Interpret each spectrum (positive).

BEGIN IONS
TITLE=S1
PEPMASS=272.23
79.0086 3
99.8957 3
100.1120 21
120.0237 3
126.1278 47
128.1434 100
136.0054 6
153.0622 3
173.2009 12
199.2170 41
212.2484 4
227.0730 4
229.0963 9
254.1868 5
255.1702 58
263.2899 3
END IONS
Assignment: Unassigned. Observed at 83.3 min.

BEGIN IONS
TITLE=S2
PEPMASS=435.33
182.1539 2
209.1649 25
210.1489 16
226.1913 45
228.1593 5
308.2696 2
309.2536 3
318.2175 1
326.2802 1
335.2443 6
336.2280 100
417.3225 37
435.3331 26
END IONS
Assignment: Unassigned. Observed at 83.8 min.

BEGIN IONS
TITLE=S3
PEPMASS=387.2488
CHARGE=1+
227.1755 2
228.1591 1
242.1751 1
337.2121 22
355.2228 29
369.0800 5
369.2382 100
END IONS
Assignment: Not annotated. Observed at 84.2 min.

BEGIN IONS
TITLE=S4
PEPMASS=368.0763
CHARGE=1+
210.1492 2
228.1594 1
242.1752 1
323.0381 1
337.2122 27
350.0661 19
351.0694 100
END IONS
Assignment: No confident match or formula. Observed at 84.4 min.

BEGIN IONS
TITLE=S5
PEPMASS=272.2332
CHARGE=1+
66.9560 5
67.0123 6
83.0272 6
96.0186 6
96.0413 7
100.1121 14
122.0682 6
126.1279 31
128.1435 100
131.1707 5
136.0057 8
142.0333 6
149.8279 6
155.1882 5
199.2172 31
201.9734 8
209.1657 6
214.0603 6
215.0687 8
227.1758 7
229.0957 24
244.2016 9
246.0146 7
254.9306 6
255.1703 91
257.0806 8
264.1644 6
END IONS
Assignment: No annotation. Observed at 84.5 min.

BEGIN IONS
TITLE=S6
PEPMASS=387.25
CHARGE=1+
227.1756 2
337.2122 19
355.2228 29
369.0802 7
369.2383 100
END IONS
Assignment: No annotation. Observed at 84.8 min.

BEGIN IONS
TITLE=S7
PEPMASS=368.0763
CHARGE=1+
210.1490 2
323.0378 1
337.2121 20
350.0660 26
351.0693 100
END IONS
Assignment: Not annotated. Observed at 85.0 min.

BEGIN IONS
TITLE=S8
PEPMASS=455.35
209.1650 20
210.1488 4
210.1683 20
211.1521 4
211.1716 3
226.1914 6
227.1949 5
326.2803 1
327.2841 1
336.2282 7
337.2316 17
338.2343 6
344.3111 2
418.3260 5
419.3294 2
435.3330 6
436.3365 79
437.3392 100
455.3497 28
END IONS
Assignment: Ion formula probably C24H45N4O4+. The selected precursor is its M+2 isotope peak. Observed at 86.2 min.

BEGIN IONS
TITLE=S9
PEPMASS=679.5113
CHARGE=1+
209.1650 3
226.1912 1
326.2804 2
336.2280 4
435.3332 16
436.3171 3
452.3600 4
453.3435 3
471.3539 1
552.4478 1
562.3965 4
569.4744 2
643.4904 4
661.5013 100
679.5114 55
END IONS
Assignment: Unassigned. Observed at 86.3 min.

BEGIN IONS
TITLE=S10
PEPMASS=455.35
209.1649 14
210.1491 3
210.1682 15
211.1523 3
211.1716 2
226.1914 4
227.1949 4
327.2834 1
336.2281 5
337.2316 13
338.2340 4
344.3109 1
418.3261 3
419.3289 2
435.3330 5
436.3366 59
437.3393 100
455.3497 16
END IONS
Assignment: Ion formula probably C24H45N4O4+. The selected precursor is its M+2 isotope peak. Observed at 86.8 min.

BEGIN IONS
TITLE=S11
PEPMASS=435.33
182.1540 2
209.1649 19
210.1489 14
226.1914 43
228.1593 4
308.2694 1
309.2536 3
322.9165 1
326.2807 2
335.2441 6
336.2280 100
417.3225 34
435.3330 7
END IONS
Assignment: No annotation. Observed at 87.9 min.

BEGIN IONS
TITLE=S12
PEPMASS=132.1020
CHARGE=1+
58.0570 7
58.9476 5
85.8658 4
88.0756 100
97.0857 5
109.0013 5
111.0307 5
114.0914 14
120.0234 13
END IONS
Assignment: No annotation. Observed at 88.0 min.

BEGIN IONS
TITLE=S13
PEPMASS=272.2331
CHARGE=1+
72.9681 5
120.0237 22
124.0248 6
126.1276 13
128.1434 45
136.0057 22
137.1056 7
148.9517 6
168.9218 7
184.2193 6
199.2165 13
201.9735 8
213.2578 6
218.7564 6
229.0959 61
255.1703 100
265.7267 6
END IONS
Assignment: No confident match or formula. Observed at 88.5 min.

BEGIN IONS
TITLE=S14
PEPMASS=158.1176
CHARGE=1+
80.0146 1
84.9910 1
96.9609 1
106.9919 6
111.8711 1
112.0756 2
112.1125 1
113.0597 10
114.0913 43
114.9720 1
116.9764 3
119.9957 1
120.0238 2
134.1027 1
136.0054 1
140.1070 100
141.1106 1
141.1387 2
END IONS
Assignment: Not annotated. Observed at 88.6 min.

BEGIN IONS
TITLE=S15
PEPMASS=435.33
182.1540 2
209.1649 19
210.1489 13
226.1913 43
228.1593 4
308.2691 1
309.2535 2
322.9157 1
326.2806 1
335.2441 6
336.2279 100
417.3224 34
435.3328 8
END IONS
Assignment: No confident match or formula. Observed at 88.7 min.

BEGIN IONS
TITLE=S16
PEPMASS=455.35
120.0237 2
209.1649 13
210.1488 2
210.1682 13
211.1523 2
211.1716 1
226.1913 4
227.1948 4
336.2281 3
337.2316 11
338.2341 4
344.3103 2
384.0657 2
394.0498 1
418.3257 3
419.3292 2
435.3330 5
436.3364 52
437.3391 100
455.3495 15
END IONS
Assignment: Ion formula probably C24H45N4O4+. The selected precursor is its M+2 isotope peak. Observed at 89.0 min.

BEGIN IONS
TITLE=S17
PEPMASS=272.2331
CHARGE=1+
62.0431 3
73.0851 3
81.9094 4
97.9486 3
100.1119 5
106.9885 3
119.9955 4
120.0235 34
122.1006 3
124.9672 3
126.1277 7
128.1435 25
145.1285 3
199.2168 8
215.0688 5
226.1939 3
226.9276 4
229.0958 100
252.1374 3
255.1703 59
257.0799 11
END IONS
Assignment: Unassigned. Observed at 89.0 min.

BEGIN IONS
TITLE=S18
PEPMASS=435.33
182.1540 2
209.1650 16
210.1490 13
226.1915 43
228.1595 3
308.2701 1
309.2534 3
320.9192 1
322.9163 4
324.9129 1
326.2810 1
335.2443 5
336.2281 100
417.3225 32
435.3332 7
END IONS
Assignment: Not annotated. Observed at 90.2 min.

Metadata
Source given for the study: environmental samples
MS platform: LTQ Orbitrap Velos Pro
Sample metadata: time: day 7; microcosm type: biotic; setting: Alex Branch stream; material: stream water; treatment: DBNPA biocide; health: hydraulic fracturing impacted
Title: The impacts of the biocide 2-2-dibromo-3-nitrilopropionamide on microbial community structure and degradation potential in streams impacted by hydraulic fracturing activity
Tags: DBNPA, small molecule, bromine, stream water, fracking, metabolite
